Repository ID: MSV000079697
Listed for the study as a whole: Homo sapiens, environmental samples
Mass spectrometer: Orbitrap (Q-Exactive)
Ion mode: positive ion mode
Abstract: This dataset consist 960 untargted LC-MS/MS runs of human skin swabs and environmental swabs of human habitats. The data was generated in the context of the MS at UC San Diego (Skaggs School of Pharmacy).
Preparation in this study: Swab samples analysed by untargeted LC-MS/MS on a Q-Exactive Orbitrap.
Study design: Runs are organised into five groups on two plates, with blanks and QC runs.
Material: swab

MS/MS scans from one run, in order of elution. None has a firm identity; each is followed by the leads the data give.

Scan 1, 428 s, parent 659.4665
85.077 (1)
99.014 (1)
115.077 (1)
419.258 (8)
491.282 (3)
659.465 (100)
Ranked ion formulas (unconfirmed): C43H63O5+ (57% of fragment height).

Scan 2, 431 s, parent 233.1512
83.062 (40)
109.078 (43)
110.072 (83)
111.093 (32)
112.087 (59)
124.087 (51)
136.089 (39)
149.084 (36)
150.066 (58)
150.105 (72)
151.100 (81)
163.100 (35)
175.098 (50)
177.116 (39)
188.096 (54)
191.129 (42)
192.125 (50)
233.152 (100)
Ion formula C11H17N6+; adduct and structure open. This ion alone may not settle the call. Much of the strong signal is not assigned to this ion.

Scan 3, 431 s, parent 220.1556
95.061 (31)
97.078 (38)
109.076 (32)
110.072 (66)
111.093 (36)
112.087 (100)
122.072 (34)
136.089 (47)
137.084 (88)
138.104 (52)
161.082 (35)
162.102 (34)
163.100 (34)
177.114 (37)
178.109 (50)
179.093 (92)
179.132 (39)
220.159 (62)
Mass differences fit C3H6 to 178.109, C3H9N to 161.082. By mass alone: 162.102 C9H12N3+, 161.082 C8H9N4+, 109.076 C6H9N2+, 95.061 C5H7N2+.

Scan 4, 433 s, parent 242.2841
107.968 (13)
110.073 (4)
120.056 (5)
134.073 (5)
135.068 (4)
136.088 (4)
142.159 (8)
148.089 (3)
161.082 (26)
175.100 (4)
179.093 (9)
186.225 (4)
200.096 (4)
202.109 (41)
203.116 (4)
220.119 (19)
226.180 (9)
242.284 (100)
Ion formula probably C16H36N+.

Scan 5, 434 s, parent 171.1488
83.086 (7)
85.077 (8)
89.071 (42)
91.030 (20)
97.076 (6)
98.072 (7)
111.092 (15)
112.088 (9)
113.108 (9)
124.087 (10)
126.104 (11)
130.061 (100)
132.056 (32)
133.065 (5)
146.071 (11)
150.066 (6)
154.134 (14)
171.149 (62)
Ion formula probably C9H19N2O+. A better scan would help confirm this. Much of the strong signal is not assigned to this ion.

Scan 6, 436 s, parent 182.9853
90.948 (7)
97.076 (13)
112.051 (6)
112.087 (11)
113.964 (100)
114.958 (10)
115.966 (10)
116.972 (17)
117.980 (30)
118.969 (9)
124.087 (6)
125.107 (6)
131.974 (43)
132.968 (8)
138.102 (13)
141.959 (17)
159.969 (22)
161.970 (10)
Likely inorganic or metal-containing ion. (p = 0.80)

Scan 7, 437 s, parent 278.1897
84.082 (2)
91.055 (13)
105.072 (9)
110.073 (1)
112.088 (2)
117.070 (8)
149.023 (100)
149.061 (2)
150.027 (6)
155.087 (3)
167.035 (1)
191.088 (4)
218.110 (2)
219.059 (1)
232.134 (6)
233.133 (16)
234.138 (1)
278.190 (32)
Ion formula C20H24N+; adduct and structure open. Much of the strong signal is not assigned to this ion.

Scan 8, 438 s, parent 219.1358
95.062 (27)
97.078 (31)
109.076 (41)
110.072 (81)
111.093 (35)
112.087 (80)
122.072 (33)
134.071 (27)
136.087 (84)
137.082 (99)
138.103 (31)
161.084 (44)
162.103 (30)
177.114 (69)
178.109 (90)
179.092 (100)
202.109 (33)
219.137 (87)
Possibly a dimer of the ion at 110.072. Mass differences fit NH3 to 202.109. By mass alone: 162.103 C9H12N3+, 138.103 C7H12N3+, 137.082 C6H9N4+, 136.087 C7H10N3+, 134.071 C7H8N3+, 122.072 C6H8N3+, 110.072 C5H8N3+. Often a marker: 110.072 (histidine immonium); isomers are possible.

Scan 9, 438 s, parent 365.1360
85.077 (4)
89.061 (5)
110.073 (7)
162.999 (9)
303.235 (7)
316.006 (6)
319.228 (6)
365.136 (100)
Ion formula probably C20H22NaO5+. A better scan would help confirm this.

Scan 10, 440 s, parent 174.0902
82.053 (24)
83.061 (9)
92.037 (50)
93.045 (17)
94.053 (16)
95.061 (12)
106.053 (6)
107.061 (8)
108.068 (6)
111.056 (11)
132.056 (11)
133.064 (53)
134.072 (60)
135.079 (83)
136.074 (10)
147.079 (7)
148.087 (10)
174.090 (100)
By mass alone: 134.072 C7H8N3+, 132.056 C7H6N3+, 107.061 C6H7N2+.

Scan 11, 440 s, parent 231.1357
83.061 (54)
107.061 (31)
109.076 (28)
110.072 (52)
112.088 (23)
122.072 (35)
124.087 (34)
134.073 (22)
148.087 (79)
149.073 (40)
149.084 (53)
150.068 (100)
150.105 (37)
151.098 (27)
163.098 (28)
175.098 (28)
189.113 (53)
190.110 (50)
By mass alone: 148.087 C8H10N3+, 122.072 C6H8N3+, 109.076 C6H9N2+, 83.061 C4H7N2+.

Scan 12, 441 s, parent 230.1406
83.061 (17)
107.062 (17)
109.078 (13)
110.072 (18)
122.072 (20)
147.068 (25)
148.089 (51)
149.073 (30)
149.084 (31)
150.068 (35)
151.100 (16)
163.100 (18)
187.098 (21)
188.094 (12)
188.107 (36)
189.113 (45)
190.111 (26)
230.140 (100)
Ion formula probably C12H16N5+. This ion alone may not settle the call.

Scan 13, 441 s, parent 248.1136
95.062 (11)
109.077 (9)
110.073 (15)
111.093 (11)
112.089 (11)
120.057 (5)
122.072 (5) C6H8N3+
124.087 (48) C6H10N3+
136.089 (9)
137.082 (58) C6H9N4+
161.082 (100) C8H9N4+
163.099 (5)
165.080 (11) C9H11NO2+•
179.092 (67) C8H11N4O+
180.099 (9)
202.112 (17)
207.091 (10)
220.119 (32) C10H14N5O+
Ion formula probably C11H14N5O2+. (p = 0.61)

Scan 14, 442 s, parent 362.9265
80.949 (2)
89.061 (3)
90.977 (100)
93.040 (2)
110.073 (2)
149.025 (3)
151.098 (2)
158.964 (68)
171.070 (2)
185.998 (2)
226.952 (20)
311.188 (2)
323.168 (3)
Likely salt cluster ion: C5H5O10Na6+. (p = 0.94)

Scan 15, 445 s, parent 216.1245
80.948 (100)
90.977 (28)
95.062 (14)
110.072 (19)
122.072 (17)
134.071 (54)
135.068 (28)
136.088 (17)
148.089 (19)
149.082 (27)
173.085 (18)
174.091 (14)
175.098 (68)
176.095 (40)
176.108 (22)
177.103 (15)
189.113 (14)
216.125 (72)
Ion formula C11H14N5+; adduct and structure open. A better scan would help confirm this.

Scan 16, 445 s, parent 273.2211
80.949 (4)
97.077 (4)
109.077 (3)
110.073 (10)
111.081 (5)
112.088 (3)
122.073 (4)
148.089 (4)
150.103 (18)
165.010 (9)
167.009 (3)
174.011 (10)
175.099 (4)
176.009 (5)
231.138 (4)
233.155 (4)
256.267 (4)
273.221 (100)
Ion formula probably C19H29O+. A better scan would help confirm this.

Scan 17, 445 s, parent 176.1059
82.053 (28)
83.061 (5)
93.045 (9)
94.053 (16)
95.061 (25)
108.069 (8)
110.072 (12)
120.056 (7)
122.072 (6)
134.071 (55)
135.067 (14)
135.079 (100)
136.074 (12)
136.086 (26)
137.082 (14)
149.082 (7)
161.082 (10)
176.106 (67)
Ion formula probably C11H14NO+. A better scan would help confirm this.

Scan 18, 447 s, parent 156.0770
85.077 (6) C4H9N2+
87.056 (10) C3H7N2O+
87.093 (4)
97.076 (14) C5H9N2+
98.072 (3)
98.098 (8)
109.078 (4)
110.072 (100) C5H8N3+
111.076 (7)
111.093 (12)
112.087 (8) C5H10N3+
113.108 (4)
114.068 (5)
114.103 (13)
138.102 (8)
139.088 (4)
139.125 (5)
140.120 (6)
Tentatively histidine, NC(Cc1c[nH]cn1)C(=O)O (C6H9N3O2, [M+H]+). (p = 0.54).
Candidates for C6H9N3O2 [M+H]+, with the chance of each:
histidine, NC(Cc1c[nH]cn1)C(=O)O, p=54%
not listed, p=46%

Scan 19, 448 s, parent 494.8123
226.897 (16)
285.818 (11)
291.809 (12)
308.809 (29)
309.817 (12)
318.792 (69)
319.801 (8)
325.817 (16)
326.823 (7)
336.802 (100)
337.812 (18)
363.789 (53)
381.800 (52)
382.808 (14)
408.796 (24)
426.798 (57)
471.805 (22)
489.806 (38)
Likely inorganic or metal-containing ion. (p = 0.80)

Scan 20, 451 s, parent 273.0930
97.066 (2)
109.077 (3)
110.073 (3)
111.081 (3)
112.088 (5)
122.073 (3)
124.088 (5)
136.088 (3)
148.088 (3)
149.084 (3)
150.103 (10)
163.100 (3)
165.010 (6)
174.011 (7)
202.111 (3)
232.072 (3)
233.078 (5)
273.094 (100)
Unassigned.

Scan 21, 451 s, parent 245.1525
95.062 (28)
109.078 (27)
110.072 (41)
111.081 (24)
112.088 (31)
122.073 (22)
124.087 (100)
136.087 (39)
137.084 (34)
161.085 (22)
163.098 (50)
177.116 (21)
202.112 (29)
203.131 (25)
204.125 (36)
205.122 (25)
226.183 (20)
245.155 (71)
Ion formula probably C16H21O2+. This ion alone may not settle the call.

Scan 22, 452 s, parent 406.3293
85.030 (5)
88.048 (5)
89.061 (6)
110.073 (7)
121.863 (5)
123.119 (5)
164.018 (5)
226.208 (6)
233.752 (6)
240.862 (6)
360.323 (100) C22H43NNaO+
361.331 (10)
365.146 (6)
406.329 (99) C23H45NNaO3+ (precursor)
Ion formula probably C23H45NNaO3+. A better scan would help confirm this. (p = 0.85).
Candidates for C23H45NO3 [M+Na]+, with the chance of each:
11-(dodecanoylamino)undecanoic acid, CCCCCCCCCCCC(=O)NCCCCCCCCCCC(=O)O, p=7%
methyl 4-(octadecylamino)-4-oxobutanoate, CCCCCCCCCCCCCCCCCCNC(=O)CCC(=O)OC, p=3%
not listed, p=90%

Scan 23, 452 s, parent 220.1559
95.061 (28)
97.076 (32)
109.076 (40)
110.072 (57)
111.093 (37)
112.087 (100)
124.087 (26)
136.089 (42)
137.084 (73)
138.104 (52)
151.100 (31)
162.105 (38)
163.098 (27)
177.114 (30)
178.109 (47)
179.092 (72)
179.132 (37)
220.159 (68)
Mass differences fit C3H6 to 178.109. By mass alone: 124.087 C6H10N3+, 112.087 C5H10N3+, 110.072 C5H8N3+, 109.076 C6H9N2+, 97.076 C5H9N2+, 95.061 C5H7N2+. Often a marker: 110.072 (histidine immonium); isomers are possible.

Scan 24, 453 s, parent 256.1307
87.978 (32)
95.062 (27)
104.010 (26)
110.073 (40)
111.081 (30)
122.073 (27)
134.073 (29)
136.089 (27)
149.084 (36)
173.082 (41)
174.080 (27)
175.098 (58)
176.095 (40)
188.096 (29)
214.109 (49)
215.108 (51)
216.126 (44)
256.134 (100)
Mass differences fit C6H10O4 to 110.073. By mass alone: 111.081 C7H11O+.

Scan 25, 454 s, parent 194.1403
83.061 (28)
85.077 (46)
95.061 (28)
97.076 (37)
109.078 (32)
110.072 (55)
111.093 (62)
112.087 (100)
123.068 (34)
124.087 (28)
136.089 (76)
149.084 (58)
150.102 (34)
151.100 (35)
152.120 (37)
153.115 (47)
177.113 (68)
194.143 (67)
Mass differences fit NH3 to 177.113. By mass alone: 150.102 C8H12N3+, 124.087 C6H10N3+, 112.087 C5H10N3+, 97.076 C5H9N2+, 95.061 C5H7N2+, 83.061 C4H7N2+.
